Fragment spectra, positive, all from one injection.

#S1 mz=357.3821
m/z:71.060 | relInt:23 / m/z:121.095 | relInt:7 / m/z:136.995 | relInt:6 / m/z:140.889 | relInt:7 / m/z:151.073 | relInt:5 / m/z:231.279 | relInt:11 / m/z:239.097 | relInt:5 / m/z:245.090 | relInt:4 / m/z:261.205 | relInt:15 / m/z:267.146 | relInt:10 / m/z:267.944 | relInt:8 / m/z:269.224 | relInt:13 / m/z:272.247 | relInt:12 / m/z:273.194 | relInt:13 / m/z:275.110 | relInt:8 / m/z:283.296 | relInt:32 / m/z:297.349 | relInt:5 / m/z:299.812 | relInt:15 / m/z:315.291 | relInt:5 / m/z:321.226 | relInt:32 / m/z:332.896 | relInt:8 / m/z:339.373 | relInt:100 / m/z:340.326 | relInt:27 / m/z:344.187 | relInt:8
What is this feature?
Mass differences fit H2O to 339.373. Fragments with one fitting formula: 71.060 C3H7N2+. Retention time: 36.1 min.

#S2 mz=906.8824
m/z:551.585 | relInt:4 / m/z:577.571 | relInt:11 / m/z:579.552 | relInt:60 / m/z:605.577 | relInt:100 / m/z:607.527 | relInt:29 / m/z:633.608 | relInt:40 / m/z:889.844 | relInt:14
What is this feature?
Ion formula probably C58H116NO5+. Retention time: 72.8 min.

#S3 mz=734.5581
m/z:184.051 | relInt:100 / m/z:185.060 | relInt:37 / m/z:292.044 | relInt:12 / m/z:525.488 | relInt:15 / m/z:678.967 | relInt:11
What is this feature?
Ranked ion formulas (unconfirmed): C40H82NO6P2+ (87% of fragment height). Retention time: 50.5 min.

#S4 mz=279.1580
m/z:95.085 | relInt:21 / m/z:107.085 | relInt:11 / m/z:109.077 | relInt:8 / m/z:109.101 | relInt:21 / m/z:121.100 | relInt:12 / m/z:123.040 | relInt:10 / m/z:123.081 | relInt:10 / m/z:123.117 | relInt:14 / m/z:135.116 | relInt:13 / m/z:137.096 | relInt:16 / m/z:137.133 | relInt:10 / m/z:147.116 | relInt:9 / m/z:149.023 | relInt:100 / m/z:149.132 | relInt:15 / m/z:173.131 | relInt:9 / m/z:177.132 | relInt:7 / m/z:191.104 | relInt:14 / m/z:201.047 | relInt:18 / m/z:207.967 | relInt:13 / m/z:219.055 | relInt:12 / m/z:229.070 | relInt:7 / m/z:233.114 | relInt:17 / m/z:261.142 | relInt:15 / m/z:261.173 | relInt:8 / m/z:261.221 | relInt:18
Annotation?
Likely formula C16H22O4 ([M+H]+, ion C16H23O4+). Confidence 0.90. Retention time: 90.0 min.
Annotated peaks: 95.085 C7H11+ (C9H12O4 lost); 107.085 C8H11+ (C8H12O4 lost); 109.101 C8H13+ (C8H10O4 lost); 121.100 C9H13+ (C7H10O4 lost); 123.081 C8H11O+ (C8H12O3 lost); 123.117 C9H15+ (C7H8O4 lost); 135.116 C10H15+ (C6H8O4 lost); 137.096 C9H13O+ (C7H10O3 lost); 137.133 C10H17+ (C6H6O4 lost); 147.116 C11H15+ (C5H8O4 lost); 149.023 C8H5O3+ (C8H18O lost); 149.132 C11H17+ (C5H6O4 lost); 173.131 C13H17+ (C3H6O4 lost)
Candidates for C16H22O4 [M+H]+, with the chance of each: 0.07 Dibutyl phthalate, CCCCOC(=O)c1ccccc1C(=O)OCCCC; 0.03 Octyl hydrogen phthalate, CCCCCCCCOC(=O)c1ccccc1C(=O)O; 0.90 not listed

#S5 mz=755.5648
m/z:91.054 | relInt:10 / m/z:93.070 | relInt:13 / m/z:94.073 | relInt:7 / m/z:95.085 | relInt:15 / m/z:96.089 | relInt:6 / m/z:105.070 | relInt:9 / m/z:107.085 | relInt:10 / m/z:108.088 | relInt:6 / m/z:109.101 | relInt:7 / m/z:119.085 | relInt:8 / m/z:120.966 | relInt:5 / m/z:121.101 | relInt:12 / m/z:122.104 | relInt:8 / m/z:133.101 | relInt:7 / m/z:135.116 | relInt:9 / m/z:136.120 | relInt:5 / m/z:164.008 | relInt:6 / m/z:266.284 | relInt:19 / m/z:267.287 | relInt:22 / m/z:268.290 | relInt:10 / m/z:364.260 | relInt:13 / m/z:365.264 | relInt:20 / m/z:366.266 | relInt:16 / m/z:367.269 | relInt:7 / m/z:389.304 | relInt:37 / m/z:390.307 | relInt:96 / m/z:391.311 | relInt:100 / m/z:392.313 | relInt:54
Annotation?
Fragments with one fitting formula: 135.116 C10H15+, 133.101 C10H13+, 121.101 C9H13+, 119.085 C9H11+, 109.101 C8H13+, 107.085 C8H11+, 105.070 C8H9+, 95.085 C7H11+, 93.070 C7H9+, 91.054 C7H7+. Ranked ion formulas (unconfirmed): C42H80N2O7P+ (88% of fragment height). Retention time: 56.9 min.

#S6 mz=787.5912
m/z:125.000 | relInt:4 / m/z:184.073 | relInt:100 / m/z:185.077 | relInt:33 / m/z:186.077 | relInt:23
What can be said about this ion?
Ion formula probably C43H84N2O8P+. This ion alone may not settle the call. Confidence 0.61. Retention time: 53.0 min.
Annotated peaks: 125.000 C2H6O4P+; 184.073 C5H15NO4P+; 186.077 C11H10N2O+•

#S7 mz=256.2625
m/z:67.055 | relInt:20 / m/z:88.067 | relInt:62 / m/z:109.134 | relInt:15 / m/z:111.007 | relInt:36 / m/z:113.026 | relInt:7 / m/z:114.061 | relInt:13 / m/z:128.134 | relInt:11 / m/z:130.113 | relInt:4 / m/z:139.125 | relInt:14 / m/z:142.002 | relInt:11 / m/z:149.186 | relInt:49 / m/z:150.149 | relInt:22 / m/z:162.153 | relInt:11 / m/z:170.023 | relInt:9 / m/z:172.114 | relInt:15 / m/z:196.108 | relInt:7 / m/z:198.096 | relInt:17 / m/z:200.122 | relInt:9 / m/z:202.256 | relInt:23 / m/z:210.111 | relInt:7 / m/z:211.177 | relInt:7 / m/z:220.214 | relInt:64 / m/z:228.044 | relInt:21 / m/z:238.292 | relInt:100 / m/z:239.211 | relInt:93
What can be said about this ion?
Ion formula probably C16H34NO+. Some main peaks are unassigned, so the spectrum may be mixed. Retention time: 40.2 min.

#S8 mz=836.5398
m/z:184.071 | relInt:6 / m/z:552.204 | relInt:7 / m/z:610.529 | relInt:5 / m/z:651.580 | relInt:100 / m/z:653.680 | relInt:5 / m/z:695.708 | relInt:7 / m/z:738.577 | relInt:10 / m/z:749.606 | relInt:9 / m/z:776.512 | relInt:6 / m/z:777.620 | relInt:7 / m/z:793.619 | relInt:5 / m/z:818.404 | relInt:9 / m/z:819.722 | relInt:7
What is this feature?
Ion formula probably C46H79NO10P+. Retention time: 78.8 min.

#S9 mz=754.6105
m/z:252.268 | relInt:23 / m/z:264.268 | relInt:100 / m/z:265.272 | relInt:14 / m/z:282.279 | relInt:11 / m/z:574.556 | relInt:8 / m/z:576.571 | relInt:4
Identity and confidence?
Tentatively the lipid HexCer 38:2;O2 (C44H83NO8, [M+H]+). Confidence 0.60. Retention time: 57.5 min.
Annotated peaks: 252.268 C17H34N+; 264.268 C18H34N+; 282.279 C18H36NO+; 574.556 C38H72NO2+ (C6H12O6 lost); 576.571 C38H74NO2+ (C6H10O6 lost)

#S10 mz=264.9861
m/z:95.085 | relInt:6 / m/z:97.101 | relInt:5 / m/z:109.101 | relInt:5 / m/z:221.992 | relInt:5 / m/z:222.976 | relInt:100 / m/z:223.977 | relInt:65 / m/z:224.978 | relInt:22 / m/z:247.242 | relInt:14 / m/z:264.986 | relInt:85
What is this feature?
Mass differences fit C2H2O to 222.976. Retention time: 81.4 min.

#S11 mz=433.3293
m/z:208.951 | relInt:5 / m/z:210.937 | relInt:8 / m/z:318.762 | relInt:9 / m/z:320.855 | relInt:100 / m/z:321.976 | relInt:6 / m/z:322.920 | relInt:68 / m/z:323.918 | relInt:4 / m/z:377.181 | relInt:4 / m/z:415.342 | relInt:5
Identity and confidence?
Ion formula probably C27H45O4+. Some main peaks are unassigned, so the spectrum may be mixed. Retention time: 46.6 min.

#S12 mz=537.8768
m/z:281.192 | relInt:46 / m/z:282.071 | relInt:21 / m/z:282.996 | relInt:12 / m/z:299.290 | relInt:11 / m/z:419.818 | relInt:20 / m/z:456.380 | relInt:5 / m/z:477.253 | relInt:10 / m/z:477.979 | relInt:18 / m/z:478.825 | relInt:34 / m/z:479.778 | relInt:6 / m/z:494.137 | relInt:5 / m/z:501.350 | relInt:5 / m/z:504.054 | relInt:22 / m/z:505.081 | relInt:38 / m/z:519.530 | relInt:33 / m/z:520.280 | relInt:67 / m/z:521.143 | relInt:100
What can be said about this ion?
Likely inorganic or metal-containing ion. This scan alone may not settle the call. Confidence 0.78. Retention time: 81.0 min.

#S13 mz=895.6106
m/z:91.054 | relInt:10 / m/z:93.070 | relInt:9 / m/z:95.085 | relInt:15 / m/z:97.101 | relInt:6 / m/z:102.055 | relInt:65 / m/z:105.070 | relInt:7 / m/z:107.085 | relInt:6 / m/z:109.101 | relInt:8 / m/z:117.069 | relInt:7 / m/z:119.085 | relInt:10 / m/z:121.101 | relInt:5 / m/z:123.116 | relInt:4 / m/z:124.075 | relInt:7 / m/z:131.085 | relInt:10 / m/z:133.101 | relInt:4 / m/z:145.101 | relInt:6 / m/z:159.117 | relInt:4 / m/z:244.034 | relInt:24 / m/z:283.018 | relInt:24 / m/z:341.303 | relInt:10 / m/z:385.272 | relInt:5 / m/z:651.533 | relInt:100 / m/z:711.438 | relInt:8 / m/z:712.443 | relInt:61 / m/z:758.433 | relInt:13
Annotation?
Tentatively the lipid PS 43:6 (C49H84NO10P, [M+NH4]+). Confidence 0.64. Retention time: 51.1 min.
Annotated peaks: 91.054 C7H7+; 93.070 C7H9+; 95.085 C7H11+; 97.101 C7H13+; 102.055 C4H8NO2+; 105.070 C8H9+; 107.085 C8H11+; 109.101 C8H13+; 117.069 C9H9+; 119.085 C9H11+; 121.101 C9H13+; 123.116 C9H15+; 124.075 C7H10NO+; 131.085 C10H11+; 133.101 C10H13+; 145.101 C11H13+; 159.117 C12H15+; 341.303 C21H41O3+; 712.443 C37H65N2O9P+•

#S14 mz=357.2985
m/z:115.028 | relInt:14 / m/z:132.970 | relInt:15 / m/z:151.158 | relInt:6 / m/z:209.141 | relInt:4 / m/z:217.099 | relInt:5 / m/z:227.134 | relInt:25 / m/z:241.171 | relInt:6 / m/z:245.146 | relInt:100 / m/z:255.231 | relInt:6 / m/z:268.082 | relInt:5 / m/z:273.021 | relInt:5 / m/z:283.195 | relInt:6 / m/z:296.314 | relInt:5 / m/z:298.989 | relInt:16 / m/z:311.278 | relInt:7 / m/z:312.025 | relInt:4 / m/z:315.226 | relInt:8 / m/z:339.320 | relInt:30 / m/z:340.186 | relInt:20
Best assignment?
Ion formula probably C21H41O4+. This scan alone may not settle the call. Some main peaks are unassigned, so the spectrum may be mixed. Retention time: 37.5 min.

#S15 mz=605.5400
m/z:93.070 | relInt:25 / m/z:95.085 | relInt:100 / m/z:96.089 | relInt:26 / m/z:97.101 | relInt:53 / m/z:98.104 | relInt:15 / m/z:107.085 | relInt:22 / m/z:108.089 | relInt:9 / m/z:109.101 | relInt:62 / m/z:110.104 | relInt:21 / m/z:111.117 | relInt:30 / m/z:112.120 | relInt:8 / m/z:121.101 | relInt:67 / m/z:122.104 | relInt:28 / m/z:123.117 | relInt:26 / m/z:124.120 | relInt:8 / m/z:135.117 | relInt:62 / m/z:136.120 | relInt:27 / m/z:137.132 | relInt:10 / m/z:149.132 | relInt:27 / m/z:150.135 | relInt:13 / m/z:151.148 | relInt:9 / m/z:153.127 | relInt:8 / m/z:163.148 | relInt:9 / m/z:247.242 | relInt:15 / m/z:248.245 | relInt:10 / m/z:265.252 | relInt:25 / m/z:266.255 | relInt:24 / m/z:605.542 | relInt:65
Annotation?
Ion formula probably C39H71O4+. The selected precursor is its M+2 isotope peak. Confidence 0.53. Retention time: 56.1 min.

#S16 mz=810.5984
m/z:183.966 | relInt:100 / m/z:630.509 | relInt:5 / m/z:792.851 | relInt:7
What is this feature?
Ion formula probably C46H85NO8P+. Retention time: 56.1 min.

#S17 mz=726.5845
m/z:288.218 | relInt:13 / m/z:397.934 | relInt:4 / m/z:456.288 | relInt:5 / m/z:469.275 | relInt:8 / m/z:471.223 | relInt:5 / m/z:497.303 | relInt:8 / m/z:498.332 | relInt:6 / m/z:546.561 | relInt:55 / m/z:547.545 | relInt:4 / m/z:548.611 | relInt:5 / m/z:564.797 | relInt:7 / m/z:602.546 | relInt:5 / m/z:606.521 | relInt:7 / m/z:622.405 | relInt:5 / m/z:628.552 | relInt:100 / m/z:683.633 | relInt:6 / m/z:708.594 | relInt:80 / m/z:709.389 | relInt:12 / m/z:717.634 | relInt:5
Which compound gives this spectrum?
Tentatively the lipid HexCer 36:2;O2 (C42H79NO8, [M+H]+). This scan alone may not settle the call. Confidence 0.70. Retention time: 43.6 min.
Annotated peaks: 546.561 C37H72NO+ (C5H8O7 lost); 547.545 C37H71O2+ (C5H9NO6 lost); 548.611 C38H78N+ (C4H2O8 lost); 606.521 C41H68NO2+ (CH12O6 lost); 628.552 C37H74NO6+ (C5H6O2 lost)

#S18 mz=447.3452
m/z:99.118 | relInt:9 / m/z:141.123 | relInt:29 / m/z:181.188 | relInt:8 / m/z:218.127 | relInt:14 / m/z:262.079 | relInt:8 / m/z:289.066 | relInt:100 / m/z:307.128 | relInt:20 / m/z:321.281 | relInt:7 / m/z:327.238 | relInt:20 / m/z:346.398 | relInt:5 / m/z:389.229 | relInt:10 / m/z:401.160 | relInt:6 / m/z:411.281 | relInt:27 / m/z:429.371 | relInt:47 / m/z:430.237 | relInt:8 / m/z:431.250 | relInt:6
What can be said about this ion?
Ion formula probably C28H47O4+. This scan alone may not settle the call. Some main peaks are unassigned, so the spectrum may be mixed. Retention time: 66.0 min.

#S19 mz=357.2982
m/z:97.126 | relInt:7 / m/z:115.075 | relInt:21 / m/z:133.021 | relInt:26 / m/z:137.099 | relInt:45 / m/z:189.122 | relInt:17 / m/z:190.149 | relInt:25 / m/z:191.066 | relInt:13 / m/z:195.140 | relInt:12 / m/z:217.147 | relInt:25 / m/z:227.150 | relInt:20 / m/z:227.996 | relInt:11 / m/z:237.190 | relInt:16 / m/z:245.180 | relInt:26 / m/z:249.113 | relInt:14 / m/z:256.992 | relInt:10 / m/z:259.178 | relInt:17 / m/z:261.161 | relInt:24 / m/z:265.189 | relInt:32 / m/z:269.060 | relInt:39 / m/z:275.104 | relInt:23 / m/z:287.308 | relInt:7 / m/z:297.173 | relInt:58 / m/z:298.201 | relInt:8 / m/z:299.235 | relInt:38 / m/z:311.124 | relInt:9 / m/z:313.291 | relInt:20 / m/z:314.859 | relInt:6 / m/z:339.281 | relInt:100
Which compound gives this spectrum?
Ion formula probably C21H41O4+. Retention time: 41.6 min.

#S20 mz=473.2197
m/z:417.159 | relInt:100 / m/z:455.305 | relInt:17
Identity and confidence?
Mass differences fit C4H8 to 417.159. Ranked ion formulas (unconfirmed): C32H29N2O2+ (56% of fragment height). Retention time: 36.3 min.

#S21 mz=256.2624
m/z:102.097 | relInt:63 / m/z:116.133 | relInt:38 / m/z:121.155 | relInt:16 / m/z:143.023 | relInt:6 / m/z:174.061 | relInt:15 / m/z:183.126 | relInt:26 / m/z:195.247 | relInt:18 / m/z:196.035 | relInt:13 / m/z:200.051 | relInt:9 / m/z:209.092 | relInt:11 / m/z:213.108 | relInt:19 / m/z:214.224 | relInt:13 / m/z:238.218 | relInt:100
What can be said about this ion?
Ion formula probably C16H34NO+. Retention time: 48.2 min.

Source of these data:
Organism: Mus musculus
Instrument: LTQ Orbitrap Velos
Run details: strain: C57BL/6J; material: brain cortex; treatment: wild-type West Nile virus; method: LC-MS/MS lipidomics, positive mode, C18 150 mm; extract: MPLEx chloroform/methanol, lipid phase; time: 4 days
Title: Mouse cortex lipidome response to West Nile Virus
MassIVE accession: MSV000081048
